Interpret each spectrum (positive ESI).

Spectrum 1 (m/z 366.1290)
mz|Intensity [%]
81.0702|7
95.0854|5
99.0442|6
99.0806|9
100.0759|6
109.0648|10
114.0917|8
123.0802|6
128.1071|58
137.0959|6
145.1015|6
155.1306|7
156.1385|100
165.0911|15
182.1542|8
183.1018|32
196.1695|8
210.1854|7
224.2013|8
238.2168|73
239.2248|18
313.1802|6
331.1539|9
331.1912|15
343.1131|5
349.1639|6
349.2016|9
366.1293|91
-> Fragments with one fitting formula: 165.0911 C10H13O2+, 156.1385 C9H18NO+, 145.1015 C11H13+, 137.0959 C9H13O+, 128.1071 C7H14NO+, 123.0802 C8H11O+, 114.0917 C6H12NO+, 109.0648 C7H9O+, 100.0759 C5H10NO+, 99.0806 C6H11O+, 99.0442 C5H7O2+, 95.0854 C7H11+, 81.0702 C6H9+. It comes off at 8.0 min.

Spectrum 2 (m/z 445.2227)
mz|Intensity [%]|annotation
85.0649|3|
93.0697|2|
105.0699|2|
107.0856|4|
109.0649|3|
151.0580|5|C9H11S+
163.0577|35|C10H11S+
172.1247|11|C13H16+•
176.0653|2|
177.0734|19|C11H13S+
205.1047|9|C13H17S+
223.1153|100|C13H19OS+
317.1724|20|
445.2208|4|C26H37O2S2+ (precursor)
-> Ion formula probably C26H37O2S2+. Confidence 0.51. It comes off at 8.0 min.

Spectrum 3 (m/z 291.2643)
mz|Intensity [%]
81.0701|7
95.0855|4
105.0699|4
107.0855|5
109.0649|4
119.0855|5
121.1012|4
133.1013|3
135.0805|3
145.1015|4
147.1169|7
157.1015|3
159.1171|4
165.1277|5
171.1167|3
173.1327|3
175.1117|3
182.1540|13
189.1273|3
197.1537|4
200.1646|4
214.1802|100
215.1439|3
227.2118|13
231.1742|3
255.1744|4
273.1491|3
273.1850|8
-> Fragments with one fitting formula: 81.0701 C6H9+. Formula candidates: C15H35N2O3+, score 0.17. It comes off at 7.8 min.

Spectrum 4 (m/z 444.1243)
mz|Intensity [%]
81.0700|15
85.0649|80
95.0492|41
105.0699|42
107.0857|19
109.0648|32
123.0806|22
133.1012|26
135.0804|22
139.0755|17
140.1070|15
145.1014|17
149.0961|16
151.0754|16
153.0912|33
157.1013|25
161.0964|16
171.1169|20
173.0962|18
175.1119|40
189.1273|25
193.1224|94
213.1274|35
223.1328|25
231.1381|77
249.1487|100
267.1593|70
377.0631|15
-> Fragments with one fitting formula: 171.1169 C13H15+, 157.1013 C12H13+, 153.0912 C9H13O2+, 151.0754 C9H11O2+, 149.0961 C10H13O+, 145.1014 C11H13+, 140.1070 C8H14NO+, 139.0755 C8H11O2+, 135.0804 C9H11O+, 133.1012 C10H13+, 123.0806 C8H11O+, 109.0648 C7H9O+, 107.0857 C8H11+, 105.0699 C8H9+, 95.0492 C6H7O+, 85.0649 C5H9O+, 81.0700 C6H9+. Formula candidates: C17H22N3O11+, score 0.39. It comes off at 7.8 min.

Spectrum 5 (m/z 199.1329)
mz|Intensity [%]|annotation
81.0701|9|C6H9+ loss of C5H10O3
83.0858|7|C6H11+ loss of C5H8O3
85.0650|4|C5H9O+ loss of C6H10O2
93.0700|10|C7H9+ loss of C4H10O3
95.0493|6|C6H7O+ loss of C5H12O2
95.0855|7|C7H11+ loss of C4H8O3
97.0650|5|C6H9O+ loss of C5H10O2
99.0441|4|C5H7O2+ loss of C6H12O
107.0855|12|C8H11+ loss of C3H8O3
109.0647|5|C7H9O+ loss of C4H10O2
109.1012|38|C8H13+ loss of C3H6O3
111.0805|5|C7H11O+ loss of C4H8O2
119.0855|8|C9H11+ loss of C2H8O3
121.1012|14|
123.0804|4|C8H11O+ loss of C3H8O2
125.0961|4|C8H13O+ loss of C3H6O2
135.0806|6|C9H11O+ loss of C2H8O2
135.1169|4|C10H15+ loss of CH2O2 + H2O
139.0758|5|C8H11O2+ loss of C3H8O
143.0856|8|
143.1180|30|
153.0912|4|C9H13O2+ loss of C2H6O
157.1015|12|
163.1118|4|C11H15O+ loss of 2 H2O
171.1167|6|
181.1220|5|C11H17O2+ loss of H2O
182.1545|5|
199.1329|100|C11H19O3+ (precursor)
-> Likely formula C11H18O3 ([M+H]+, ion C11H19O3+). Confidence 0.87. It comes off at 7.8 min.

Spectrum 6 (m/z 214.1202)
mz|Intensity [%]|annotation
79.0542|2|C6H7+ loss of C6H10NNaO
81.0700|6|C6H9+ loss of C6H8NNaO
83.0856|4|C6H11+ loss of C6H6NNaO
85.0648|2|C5H9O+ loss of C7H8NNa
85.1013|3|C6H13+ loss of C6H4NNaO
91.0541|2|C7H7+ loss of C5H10NNaO
93.0700|4|C7H9+ loss of C5H8NNaO
95.0856|11|C7H11+ loss of C5H6NNaO
97.0650|2|C6H9O+ loss of C6H8NNa
100.1122|5|C6H14N+ loss of C6H3NaO
105.0698|2|C8H9+ loss of C4H8NNaO
107.0855|2|C8H11+ loss of C4H6NNaO
108.0889|1|
109.1011|11|C8H13+ loss of C4H4NNaO
112.0761|1|C6H10NO+ loss of C6H7Na
119.0857|4|C9H11+ loss of C3H6NNaO
121.1013|6|
122.1051|2|
127.1112|2|C8H15O+ loss of C4H2NNa
135.1169|2|C10H15+ loss of C2H2NNaO
137.1326|2|C10H17+ loss of C2NNaO
150.1360|3|
161.1323|8|C12H17+ loss of NNaO
169.1699|1|
179.1435|4|
196.1697|2|
197.1532|2|
214.1204|100|C12H17NNaO+ (precursor)
-> Ion formula probably C12H17NNaO+. A better scan would help confirm this. Confidence 0.79. It comes off at 8.0 min.

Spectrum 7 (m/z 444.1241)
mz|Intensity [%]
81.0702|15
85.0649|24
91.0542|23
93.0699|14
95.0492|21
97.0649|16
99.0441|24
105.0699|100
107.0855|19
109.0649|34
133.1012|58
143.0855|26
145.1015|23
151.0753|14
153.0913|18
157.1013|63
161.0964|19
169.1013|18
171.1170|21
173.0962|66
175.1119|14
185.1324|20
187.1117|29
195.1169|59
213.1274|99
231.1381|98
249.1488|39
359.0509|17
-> Fragments with one fitting formula: 171.1170 C13H15+, 169.1013 C13H13+, 157.1013 C12H13+, 153.0913 C9H13O2+, 145.1015 C11H13+, 143.0855 C11H11+, 133.1012 C10H13+, 109.0649 C7H9O+, 107.0855 C8H11+, 105.0699 C8H9+, 99.0441 C5H7O2+, 97.0649 C6H9O+, 95.0492 C6H7O+, 93.0699 C7H9+, 91.0542 C7H7+, 85.0649 C5H9O+, 81.0702 C6H9+. Often a marker: 91.0542 (benzyl or tropylium); isomers are possible. Formula candidates: C17H22N3O11+, score 0.15; C26H19FNO5+, score 0.12. It comes off at 8.1 min.

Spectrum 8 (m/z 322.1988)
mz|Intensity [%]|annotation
130.1591|3|
211.1328|2|
229.1436|16|C12H21O4+ loss of C4H8NNa
287.1860|6|
290.1728|100|C15H25NNaO3+ loss of CH4O
322.1991|59|C16H29NNaO4+ (precursor)
-> Ion formula probably C16H29NNaO4+. Confidence 0.55. It comes off at 7.9 min.

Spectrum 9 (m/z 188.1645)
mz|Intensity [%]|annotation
76.0398|1|C2H6NO2+ loss of C8H16
79.0543|1|
84.0445|1|
86.0966|11|C5H12N+ loss of C5H10O2
89.0420|27|
97.1012|1|
98.0965|1|
100.1120|2|C6H14N+ loss of C4H8O2
107.0853|1|
111.0442|1|
114.0913|3|C6H12NO+ loss of C4H10O
116.1070|1|
125.0962|1|C8H13O+ loss of C2H9NO
126.0552|1|
128.0707|1|
128.1067|1|
128.1434|9|C8H18N+ loss of C2H4O2
130.1591|12|C8H20N+ loss of C2H2O2
132.1020|23|C6H14NO2+ loss of C4H8
135.0807|1|
142.0866|1|
142.1224|1|
142.1586|1|C9H20N+ loss of CH2O2
153.0913|1|
170.1176|2|
171.0654|1|
188.1646|100|C10H22NO2+ (precursor)
-> Ion formula C10H22NO2+; adduct and structure open. Class: Carboxylic acids and derivatives. Confidence 1.00. It comes off at 7.8 min.

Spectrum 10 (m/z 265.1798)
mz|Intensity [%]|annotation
81.0701|15|C6H9+ loss of C10H16O3
95.0854|14|C7H11+ loss of C9H14O3
99.0441|14|C5H7O2+ loss of C11H18O
105.0699|13|C8H9+ loss of C8H16O3
107.0855|22|C8H11+ loss of C8H14O3
109.0647|15|C7H9O+ loss of C9H16O2
109.1011|12|C8H13+ loss of C8H12O3
119.0491|25|C8H7O+ loss of C8H18O2
119.0854|17|C9H11+ loss of C7H14O3
121.1013|18|
123.0803|12|C8H11O+ loss of C8H14O2
131.0855|18|C10H11+ loss of C6H14O3
133.1011|22|C10H13+ loss of C6H12O3
135.0804|12|C9H11O+ loss of C7H14O2
145.1013|31|C11H13+ loss of C5H12O3
147.1168|14|C11H15+ loss of C5H10O3
159.1169|18|C12H15+ loss of C4H10O3
161.0961|12|C11H13O+ loss of C5H12O2
187.1481|45|C14H19+ loss of C2H6O3
189.1271|12|C13H17O+ loss of C3H8O2
192.1383|100|
205.1223|18|C13H17O2+ loss of C3H8O
205.1587|29|C14H21O+ loss of C2H4O2
207.1017|18|C12H15O3+ loss of C4H10
224.1184|13|
247.1333|21|
247.1692|19|C16H23O2+ loss of H2O
265.1809|79|C16H25O3+ (precursor)
-> Ion formula C16H25O3+; adduct and structure open. Confidence 1.00. It comes off at 8.0 min.

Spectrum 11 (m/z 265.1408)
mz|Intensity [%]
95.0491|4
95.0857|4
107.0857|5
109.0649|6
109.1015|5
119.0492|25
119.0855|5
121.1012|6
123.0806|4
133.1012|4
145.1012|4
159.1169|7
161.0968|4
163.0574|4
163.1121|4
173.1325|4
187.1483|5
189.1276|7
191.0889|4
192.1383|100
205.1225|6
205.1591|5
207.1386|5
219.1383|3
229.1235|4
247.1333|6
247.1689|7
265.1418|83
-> Ion formula probably C13H22NaO4+. It comes off at 7.9 min.

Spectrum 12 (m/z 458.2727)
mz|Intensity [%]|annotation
119.0493|7|C8H7O+
171.1168|5|C13H15+
177.0734|11|C11H13S+
185.1325|6|C14H17+
191.0890|7|C12H15S+
192.1383|23|C12H18NO+
193.0683|15|C11H13OS+
199.1485|2|
200.1560|56|C15H20+•
205.1047|7|C13H17S+
216.1514|2|
219.1204|6|C14H19S+
231.1201|3|
249.1310|100|C15H21OS+
267.1414|13|C15H23O2S+ loss of C12H17NO
-> Ion formula probably C27H40NO3S+. Confidence 0.73. It comes off at 7.9 min.

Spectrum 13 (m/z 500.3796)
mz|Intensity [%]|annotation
95.0494|2|
95.0858|2|
97.0650|4|
99.0442|3|
99.0805|6|C6H11O+
101.0963|3|
107.0854|3|
109.0648|3|
115.0755|12|C6H11O2+
117.0911|100|C6H13O2+
121.1013|2|
149.0957|4|
167.1067|2|
175.1330|44|C9H19O3+
233.1748|13|C12H25O4+
251.1863|3|
291.2171|3|
309.2285|3|
483.3535|7|C24H51O9+ loss of NH3
-> Likely PPG (8), CC(O)COC(C)COC(C)COC(C)COC(C)COC(C)COC(C)COC(C)CO (C24H50O9, [M+NH4]+). Class: Organooxygen compounds. Confidence 0.75. It comes off at 7.8 min.
Ranked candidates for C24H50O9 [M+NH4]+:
PPG (8), CC(O)COC(C)COC(C)COC(C)COC(C)COC(C)COC(C)COC(C)CO: 75%
OCCCOCCCOCCCOCCCOCCCOCCCOCCCOCCCO: 5%
CC(O)COC(C)COC(C)COC(C)COCC(C)OCC(C)OCC(C)OCC(C)O: 4%
something else: 16%

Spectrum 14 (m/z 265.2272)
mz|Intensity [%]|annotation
85.0649|3|
95.0492|3|
95.0854|3|
105.0698|2|
107.0856|4|
109.0646|5|C7H9O+ loss of C9H20N2
109.1012|4|C8H13+ loss of C8H16N2O
119.0492|26|C8H7O+ loss of C8H22N2
119.0854|2|
121.1012|5|
123.0805|3|
133.1011|2|
137.0959|3|
145.1008|3|
147.1169|4|
149.0968|3|
159.1168|4|
161.0963|3|
163.1115|3|
173.1331|3|
187.1488|4|
189.1273|4|
192.1383|100|C12H18NO+ loss of C4H11N
205.1220|4|
205.1585|3|
229.1220|2|
247.1335|4|
247.1684|6|
-> Ion formula probably C16H29N2O+. This spectrum alone may not be enough to confirm it. Confidence 0.68. It comes off at 7.9 min.

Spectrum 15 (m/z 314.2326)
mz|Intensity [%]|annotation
81.0702|26|C6H9+
95.0856|31|C7H11+
99.0444|30|C5H7O2+
107.0856|42|C8H11+
109.0649|51|C7H9O+
109.1013|26|C8H13+
121.1012|27|
123.0805|31|C8H11O+ loss of C9H21NO3
125.0963|27|C8H13O+ loss of C9H19NO3
133.1013|27|C10H13+ loss of C7H19NO4
147.1169|29|C11H15+ loss of C6H17NO4
149.0961|31|C10H13O+ loss of C7H19NO3
151.1118|28|C10H15O+ loss of C7H17NO3
153.0912|40|C9H13O2+ loss of C8H19NO2
159.1168|31|C12H15+ loss of C5H17NO4
161.0961|24|C11H13O+ loss of C6H19NO3
163.1116|37|C11H15O+ loss of C6H17NO3
173.1322|24|
201.1638|24|C15H21+ loss of C2H11NO4
205.1224|31|
219.1401|26|
219.1743|78|C15H23O+ loss of C2H9NO3
237.1487|26|C14H21O3+ loss of C3H11NO
251.1693|23|
269.1560|100|
279.1596|64|
279.1949|32|C17H27O3+ loss of H2O + NH3
297.1699|30|
-> Likely formula C17H28O4 ([M+NH4]+, ion C17H32NO4+). Confidence 0.87. It comes off at 7.8 min.

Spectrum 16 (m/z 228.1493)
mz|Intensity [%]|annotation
81.0700|45|C6H9+ loss of C8H9N3
83.0856|33|C6H11+ loss of C8H7N3
93.0700|17|C7H9+ loss of C7H9N3
95.0856|100|C7H11+ loss of C7H7N3
97.1014|26|C7H13+ loss of C7H5N3
99.0442|17|
100.1121|40|C6H14N+ loss of C8H4N2
101.1153|37|
109.1012|59|C8H13+ loss of C6H5N3
119.0854|25|C9H11+ loss of C5H7N3
121.1013|15|
123.0807|12|
123.1170|16|C9H15+ loss of C5H3N3
129.0699|15|C10H9+ loss of C4H9N3
130.1591|20|
133.1010|31|C10H13+ loss of C4H5N3
147.1167|22|C11H15+ loss of C3H3N3
149.0596|18|
149.1327|12|
151.1118|26|
151.1483|13|
175.1486|78|
184.1112|25|
193.1597|37|
210.1677|14|
210.1859|13|
211.1695|12|
228.1497|90|C14H18N3+ (precursor)
-> Ion formula probably C14H18N3+. Confidence 0.76. It comes off at 8.0 min.

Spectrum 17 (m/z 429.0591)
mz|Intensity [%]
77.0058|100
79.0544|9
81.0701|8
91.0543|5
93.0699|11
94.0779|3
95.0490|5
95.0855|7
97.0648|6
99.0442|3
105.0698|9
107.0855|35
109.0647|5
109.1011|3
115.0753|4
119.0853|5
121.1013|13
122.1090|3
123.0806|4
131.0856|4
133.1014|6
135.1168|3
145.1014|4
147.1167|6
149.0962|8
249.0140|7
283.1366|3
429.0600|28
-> Fragments with one fitting formula: 149.0962 C10H13O+, 147.1167 C11H15+, 133.1014 C10H13+, 109.0647 C7H9O+, 107.0855 C8H11+, 105.0698 C8H9+, 97.0648 C6H9O+, 95.0855 C7H11+, 93.0699 C7H9+, 81.0701 C6H9+, 79.0544 C6H7+. It comes off at 8.1 min.

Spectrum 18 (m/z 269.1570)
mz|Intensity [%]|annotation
93.0699|4|C7H9+ loss of C8H16O2S
95.0856|6|C7H11+ loss of C8H14O2S
105.0699|5|C8H9+ loss of C7H16O2S
107.0856|8|C8H11+ loss of C7H14O2S
109.1014|5|C8H13+ loss of C7H12O2S
111.0805|6|C7H11O+ loss of C8H14OS
113.0961|4|C7H13O+ loss of C8H12OS
119.0856|6|C9H11+ loss of C6H14O2S
121.1013|8|
125.0962|100|C8H13O+ loss of C7H12OS
133.1012|5|C10H13+ loss of C5H12O2S
135.1169|5|C10H15+ loss of C5H10O2S
139.0753|6|C8H11O2+ loss of C7H14S
145.1012|7|C11H13+ loss of C4H12O2S
147.1169|10|C11H15+ loss of C4H10O2S
149.0962|4|C10H13O+ loss of C5H12OS
159.1169|12|C12H15+ loss of C3H10O2S
161.1327|5|C12H17+ loss of C3H8O2S
163.1119|5|C11H15O+ loss of C4H10OS
173.1326|18|C13H17+ loss of C2H8O2S
187.1483|4|C14H19+ loss of CH6O2S
201.1639|26|C15H21+ loss of H4O2S
202.1716|4|
219.1746|9|C15H23O+ loss of H2OS
233.1542|10|C15H21O2+ loss of H4S
251.1456|4|
251.1649|8|
269.1563|9|C15H25O2S+ (precursor)
-> Likely formula C15H24O2S ([M+H]+, ion C15H25O2S+). Confidence 0.72. It comes off at 7.7 min.

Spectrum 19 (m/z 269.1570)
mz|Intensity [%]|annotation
81.0700|20|C6H9+ loss of C9H16O2S
93.0699|19|C7H9+ loss of C8H16O2S
95.0856|28|C7H11+ loss of C8H14O2S
105.0699|23|C8H9+ loss of C7H16O2S
107.0855|55|C8H11+ loss of C7H14O2S
109.0649|24|C7H9O+ loss of C8H16OS
109.1012|28|C8H13+ loss of C7H12O2S
119.0856|33|C9H11+ loss of C6H14O2S
121.1012|35|
123.0804|19|C8H11O+ loss of C7H14OS
125.0961|21|C8H13O+ loss of C7H12OS
133.1012|62|C10H13+ loss of C5H12O2S
135.1167|28|C10H15+ loss of C5H10O2S
137.0960|19|C9H13O+ loss of C6H12OS
145.1012|32|C11H13+ loss of C4H12O2S
147.1169|50|C11H15+ loss of C4H10O2S
159.1169|92|C12H15+ loss of C3H10O2S
161.1325|28|C12H17+ loss of C3H8O2S
173.1325|40|C13H17+ loss of C2H8O2S
175.1481|23|C13H19+ loss of C2H6O2S
191.1430|22|C13H19O+ loss of C2H6OS
193.1044|18|C12H17S+ loss of C3H8O2
201.1638|61|C15H21+ loss of H4O2S
224.1185|46|
233.1541|29|C15H21O2+ loss of H4S
251.1453|27|
251.1645|23|
269.1566|100|C15H25O2S+ (precursor)
-> Ion formula probably C15H25O2S+. Confidence 0.85. It comes off at 8.1 min.

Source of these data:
Source given for the study: environmental samples
Mass spectrometer: Q Exactive
Preparation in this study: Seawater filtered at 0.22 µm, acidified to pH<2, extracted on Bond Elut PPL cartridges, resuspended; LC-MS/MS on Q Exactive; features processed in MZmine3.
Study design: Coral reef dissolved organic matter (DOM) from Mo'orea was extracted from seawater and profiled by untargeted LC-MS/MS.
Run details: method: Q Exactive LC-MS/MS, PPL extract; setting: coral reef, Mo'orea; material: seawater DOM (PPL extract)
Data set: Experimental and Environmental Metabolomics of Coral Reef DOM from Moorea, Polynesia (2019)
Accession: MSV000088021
